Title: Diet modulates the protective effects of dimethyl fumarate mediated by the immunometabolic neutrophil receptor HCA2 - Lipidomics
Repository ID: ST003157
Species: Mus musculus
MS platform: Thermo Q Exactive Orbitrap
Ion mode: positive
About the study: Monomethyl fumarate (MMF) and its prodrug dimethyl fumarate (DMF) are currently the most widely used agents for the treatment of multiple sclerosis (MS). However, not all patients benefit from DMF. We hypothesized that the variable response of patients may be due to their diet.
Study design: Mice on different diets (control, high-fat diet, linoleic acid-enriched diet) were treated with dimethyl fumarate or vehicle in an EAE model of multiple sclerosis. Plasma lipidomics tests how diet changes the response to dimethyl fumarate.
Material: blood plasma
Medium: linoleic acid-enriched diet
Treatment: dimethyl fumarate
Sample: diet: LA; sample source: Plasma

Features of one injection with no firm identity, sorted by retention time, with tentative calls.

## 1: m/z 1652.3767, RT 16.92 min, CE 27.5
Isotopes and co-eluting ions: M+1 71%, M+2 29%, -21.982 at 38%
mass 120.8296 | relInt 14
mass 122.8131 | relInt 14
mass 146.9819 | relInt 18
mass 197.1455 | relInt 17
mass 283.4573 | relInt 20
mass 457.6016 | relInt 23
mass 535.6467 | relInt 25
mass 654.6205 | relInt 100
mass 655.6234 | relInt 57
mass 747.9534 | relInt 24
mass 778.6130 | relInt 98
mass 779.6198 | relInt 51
The ion is C94H190N4NaO12P2+. This ion alone may not settle the call. Some main peaks are unassigned, so the spectrum may be mixed.

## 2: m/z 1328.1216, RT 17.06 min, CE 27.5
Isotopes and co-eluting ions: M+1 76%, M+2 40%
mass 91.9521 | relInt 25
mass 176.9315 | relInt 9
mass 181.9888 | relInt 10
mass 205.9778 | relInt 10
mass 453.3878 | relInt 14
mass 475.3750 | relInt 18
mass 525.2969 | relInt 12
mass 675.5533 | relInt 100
The ion is C80H152NaO12+. This ion alone may not settle the call. Some main peaks are unassigned, so the spectrum may be mixed.

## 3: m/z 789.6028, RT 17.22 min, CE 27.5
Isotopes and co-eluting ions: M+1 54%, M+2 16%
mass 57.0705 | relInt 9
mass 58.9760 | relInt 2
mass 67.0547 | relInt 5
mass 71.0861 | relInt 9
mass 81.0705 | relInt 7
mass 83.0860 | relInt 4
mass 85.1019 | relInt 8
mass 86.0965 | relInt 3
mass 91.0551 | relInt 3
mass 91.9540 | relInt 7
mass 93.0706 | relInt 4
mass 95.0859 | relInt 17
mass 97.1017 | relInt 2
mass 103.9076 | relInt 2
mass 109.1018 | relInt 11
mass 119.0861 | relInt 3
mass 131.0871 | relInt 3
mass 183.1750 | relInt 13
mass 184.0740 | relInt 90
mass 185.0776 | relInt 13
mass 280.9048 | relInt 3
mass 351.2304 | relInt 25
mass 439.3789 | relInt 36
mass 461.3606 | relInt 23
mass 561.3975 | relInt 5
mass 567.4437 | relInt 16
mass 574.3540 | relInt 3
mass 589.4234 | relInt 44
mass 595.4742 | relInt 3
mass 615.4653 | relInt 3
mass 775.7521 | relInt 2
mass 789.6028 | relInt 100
Low-mass fragments fit 109.1018 C8H13+, 95.0859 C7H11+, 85.1019 C6H13+, 81.0705 C6H9+, 71.0861 C5H11+, 67.0547 C5H7+, 57.0705 C4H9+.

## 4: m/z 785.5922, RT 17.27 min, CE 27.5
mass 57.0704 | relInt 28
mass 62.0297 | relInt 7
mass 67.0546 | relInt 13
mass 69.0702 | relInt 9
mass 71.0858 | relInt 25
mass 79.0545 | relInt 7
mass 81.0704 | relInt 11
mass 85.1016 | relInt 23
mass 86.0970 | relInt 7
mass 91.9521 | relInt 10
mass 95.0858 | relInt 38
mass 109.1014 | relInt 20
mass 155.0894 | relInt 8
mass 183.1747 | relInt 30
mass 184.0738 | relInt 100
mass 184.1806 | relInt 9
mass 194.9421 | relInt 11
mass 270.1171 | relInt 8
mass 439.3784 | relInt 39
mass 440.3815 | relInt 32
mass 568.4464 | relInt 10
Low-mass fragments fit 109.1014 C8H13+, 95.0858 C7H11+, 86.0970 C5H12N+, 85.1016 C6H13+, 81.0704 C6H9+, 79.0545 C6H7+, 71.0858 C5H11+, 69.0702 C5H9+, 67.0546 C5H7+, 57.0704 C4H9+. The spectrum may be mixed.

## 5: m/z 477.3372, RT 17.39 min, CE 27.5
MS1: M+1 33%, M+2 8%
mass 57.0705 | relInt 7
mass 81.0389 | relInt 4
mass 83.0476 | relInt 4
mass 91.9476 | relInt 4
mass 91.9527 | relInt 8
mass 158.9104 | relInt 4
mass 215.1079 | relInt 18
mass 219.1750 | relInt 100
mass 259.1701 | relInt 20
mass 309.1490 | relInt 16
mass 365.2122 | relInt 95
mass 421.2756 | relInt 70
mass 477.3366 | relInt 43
Candidate ion formulas, none certain: C32H45O3+, score 0.57. Under C32H45O3+: fragment formulas: 421.2756 C28H37O3+, 365.2122 C24H29O3+, 309.1490 C20H21O3+, 259.1701 C17H23O2+, 219.1750 C15H23O+, 215.1079 C14H15O2+, 57.0705 C4H9+. Neutral losses: C4H8 to 421.2756.

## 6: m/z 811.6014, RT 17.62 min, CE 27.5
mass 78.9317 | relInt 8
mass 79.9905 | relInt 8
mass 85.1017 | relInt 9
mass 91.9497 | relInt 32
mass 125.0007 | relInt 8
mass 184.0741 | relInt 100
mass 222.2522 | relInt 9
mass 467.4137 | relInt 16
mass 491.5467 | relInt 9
A weak lead: PC 38:4, C46H84NO8P, [M+H]+. What was isolated is the M+1 isotope of that ion. Estimated probability 0.60.

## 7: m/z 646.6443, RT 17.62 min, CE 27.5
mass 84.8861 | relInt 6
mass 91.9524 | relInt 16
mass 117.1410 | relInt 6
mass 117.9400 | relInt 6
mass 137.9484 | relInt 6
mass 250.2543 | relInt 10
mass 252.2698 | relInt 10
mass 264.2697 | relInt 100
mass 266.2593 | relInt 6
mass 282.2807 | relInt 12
Candidate ion formulas, none certain: C43H84NO2+, score 0.20.

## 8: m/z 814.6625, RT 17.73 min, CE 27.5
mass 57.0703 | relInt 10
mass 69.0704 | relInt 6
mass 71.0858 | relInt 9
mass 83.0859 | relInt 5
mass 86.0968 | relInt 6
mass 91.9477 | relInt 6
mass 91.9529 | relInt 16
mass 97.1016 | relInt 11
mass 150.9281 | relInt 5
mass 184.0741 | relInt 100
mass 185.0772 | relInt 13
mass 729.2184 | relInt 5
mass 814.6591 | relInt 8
Low-mass fragments fit 97.1016 C7H13+, 86.0968 C5H12N+, 83.0859 C6H11+, 71.0858 C5H11+, 69.0704 C5H9+, 57.0703 C4H9+.

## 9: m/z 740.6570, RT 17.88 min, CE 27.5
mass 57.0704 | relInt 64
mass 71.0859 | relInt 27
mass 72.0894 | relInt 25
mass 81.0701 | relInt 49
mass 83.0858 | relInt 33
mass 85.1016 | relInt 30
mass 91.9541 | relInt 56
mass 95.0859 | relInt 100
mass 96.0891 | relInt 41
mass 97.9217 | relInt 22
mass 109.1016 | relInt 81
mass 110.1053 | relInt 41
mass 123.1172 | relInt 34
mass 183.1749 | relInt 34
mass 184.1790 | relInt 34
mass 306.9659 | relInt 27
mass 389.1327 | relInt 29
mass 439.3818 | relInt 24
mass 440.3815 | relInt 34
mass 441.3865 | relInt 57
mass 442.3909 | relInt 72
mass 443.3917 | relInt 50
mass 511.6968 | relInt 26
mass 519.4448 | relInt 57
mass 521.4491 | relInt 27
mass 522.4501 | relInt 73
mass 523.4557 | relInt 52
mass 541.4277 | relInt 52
Candidate ion formulas, none certain: C48H86NO4+, score 0.31. Low-mass fragments fit 123.1172 C9H15+, 109.1016 C8H13+, 95.0859 C7H11+, 85.1016 C6H13+, 83.0858 C6H11+, 81.0701 C6H9+, 71.0859 C5H11+, 57.0704 C4H9+.

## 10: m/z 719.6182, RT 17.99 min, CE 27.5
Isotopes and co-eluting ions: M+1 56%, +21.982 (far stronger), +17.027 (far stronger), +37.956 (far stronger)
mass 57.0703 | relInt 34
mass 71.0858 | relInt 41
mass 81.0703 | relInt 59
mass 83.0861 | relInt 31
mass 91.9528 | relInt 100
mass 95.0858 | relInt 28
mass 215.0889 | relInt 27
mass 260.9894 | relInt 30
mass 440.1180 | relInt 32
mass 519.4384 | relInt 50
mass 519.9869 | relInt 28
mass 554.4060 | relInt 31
The ion is C45H83O6+. This ion alone may not settle the call. Some main peaks are unassigned, so the spectrum may be mixed.

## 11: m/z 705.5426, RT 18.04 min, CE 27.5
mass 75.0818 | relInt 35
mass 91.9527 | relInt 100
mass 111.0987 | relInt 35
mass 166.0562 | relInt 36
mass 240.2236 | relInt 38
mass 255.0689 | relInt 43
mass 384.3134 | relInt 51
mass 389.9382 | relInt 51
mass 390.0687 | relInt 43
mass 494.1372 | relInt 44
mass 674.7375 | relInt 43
The ion is C41H78KO6+. This ion alone may not settle the call. Some main peaks are unassigned, so the spectrum may be mixed. The spectrum may be mixed.

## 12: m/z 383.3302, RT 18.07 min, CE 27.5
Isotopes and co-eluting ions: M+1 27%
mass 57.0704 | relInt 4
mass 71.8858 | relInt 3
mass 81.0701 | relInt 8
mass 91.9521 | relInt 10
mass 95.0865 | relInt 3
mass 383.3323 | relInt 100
Best ion formula, uncertain: C27H43O+. This spectrum alone may not be enough to confirm it. Estimated probability 0.84.
Structure candidates for C27H42O [M+H]+, most likely first: 3,5-cholestadien-7-one, CC(C)CCCC(C)C1CCC2C3C(=O)C=C4C=CCCC4(C)C3CCC12C: 10% | CC(C)CCCC(C)C1CCC2C3C=CC4=CC(O)C=CC4(C)C3CCC12C: 9% | not listed: 81%
Peak assignments: m/z 57.0704 C4H9+ | m/z 81.0701 C6H9+ | m/z 95.0865 C7H11+ | m/z 383.3323 C27H43O+ precursor

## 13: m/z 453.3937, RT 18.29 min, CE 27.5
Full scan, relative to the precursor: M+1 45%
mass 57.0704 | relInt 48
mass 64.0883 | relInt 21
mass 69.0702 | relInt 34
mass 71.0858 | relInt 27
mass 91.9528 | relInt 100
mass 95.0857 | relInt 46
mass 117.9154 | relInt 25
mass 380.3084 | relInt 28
Low-mass fragments fit 95.0857 C7H11+, 71.0858 C5H11+, 69.0702 C5H9+, 57.0704 C4H9+.

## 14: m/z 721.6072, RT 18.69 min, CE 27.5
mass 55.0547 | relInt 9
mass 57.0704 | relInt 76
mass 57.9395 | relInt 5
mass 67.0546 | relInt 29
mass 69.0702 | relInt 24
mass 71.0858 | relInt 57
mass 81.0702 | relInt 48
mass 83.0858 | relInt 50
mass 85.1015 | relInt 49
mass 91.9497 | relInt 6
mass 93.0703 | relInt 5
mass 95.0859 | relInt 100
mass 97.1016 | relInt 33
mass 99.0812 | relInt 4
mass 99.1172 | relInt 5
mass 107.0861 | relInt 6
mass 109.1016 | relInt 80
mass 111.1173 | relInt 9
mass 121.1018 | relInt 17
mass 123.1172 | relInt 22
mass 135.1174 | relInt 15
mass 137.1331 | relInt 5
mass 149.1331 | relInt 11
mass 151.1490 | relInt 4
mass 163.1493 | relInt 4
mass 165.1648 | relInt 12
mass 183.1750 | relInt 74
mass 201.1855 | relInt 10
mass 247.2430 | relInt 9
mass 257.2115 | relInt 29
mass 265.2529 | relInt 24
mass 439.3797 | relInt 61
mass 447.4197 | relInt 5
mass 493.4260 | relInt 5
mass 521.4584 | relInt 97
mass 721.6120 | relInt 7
Candidate ion formulas, none certain: C48H81O4+, score 0.13. Low-mass fragments fit 165.1648 C12H21+, 149.1331 C11H17+, 135.1174 C10H15+, 123.1172 C9H15+, 121.1018 C9H13+, 111.1173 C8H15+, 109.1016 C8H13+, 107.0861 C8H11+, 97.1016 C7H13+, 95.0859 C7H11+, 85.1015 C6H13+, 83.0858 C6H11+, 81.0702 C6H9+, 71.0858 C5H11+, 69.0702 C5H9+, 67.0546 C5H7+, 57.0704 C4H9+, 55.0547 C4H7+. The spectrum may be mixed.

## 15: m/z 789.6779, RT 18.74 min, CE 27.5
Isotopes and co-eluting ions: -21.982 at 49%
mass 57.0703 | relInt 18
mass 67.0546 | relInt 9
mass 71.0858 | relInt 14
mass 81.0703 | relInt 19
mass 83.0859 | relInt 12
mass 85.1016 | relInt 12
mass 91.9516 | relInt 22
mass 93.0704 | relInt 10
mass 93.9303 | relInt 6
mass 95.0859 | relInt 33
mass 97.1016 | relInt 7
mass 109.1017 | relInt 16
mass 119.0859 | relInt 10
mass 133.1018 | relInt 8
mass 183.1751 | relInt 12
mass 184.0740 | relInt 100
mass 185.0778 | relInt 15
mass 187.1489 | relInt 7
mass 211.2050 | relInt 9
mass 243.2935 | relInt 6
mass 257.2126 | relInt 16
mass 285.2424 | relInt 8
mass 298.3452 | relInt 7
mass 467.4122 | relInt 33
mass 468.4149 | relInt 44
Low-mass fragments fit 133.1018 C10H13+, 119.0859 C9H11+, 109.1017 C8H13+, 97.1016 C7H13+, 95.0859 C7H11+, 93.0704 C7H9+, 85.1016 C6H13+, 83.0859 C6H11+, 81.0703 C6H9+, 71.0858 C5H11+, 67.0546 C5H7+, 57.0703 C4H9+.

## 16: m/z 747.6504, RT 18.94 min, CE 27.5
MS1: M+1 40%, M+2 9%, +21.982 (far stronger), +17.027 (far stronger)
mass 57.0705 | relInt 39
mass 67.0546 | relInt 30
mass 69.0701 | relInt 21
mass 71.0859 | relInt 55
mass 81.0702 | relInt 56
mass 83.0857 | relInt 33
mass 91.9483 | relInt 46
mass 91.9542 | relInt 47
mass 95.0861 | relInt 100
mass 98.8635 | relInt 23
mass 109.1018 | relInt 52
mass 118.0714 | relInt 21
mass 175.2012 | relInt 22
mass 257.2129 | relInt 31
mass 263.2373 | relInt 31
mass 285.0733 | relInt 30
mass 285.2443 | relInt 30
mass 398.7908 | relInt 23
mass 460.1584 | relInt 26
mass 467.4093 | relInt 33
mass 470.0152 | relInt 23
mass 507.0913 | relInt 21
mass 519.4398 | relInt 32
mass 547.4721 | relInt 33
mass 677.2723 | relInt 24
Best ion formula, uncertain: C47H87O6+. Likely class: Glycerolipids. Estimated probability 0.53.
Peak assignments: m/z 57.0705 C4H9+ | m/z 67.0546 C5H7+ | m/z 69.0701 C5H9+ | m/z 71.0859 C5H11+ | m/z 81.0702 C6H9+ | m/z 83.0857 C6H11+ | m/z 95.0861 C7H11+ | m/z 109.1018 C8H13+ | m/z 257.2129 C15H29O3+ | m/z 263.2373 C18H31O+ | m/z 285.2443 C17H33O3+ | m/z 467.4093 C29H55O4+ | m/z 519.4398 C33H59O4+ | m/z 547.4721 C35H63O4+
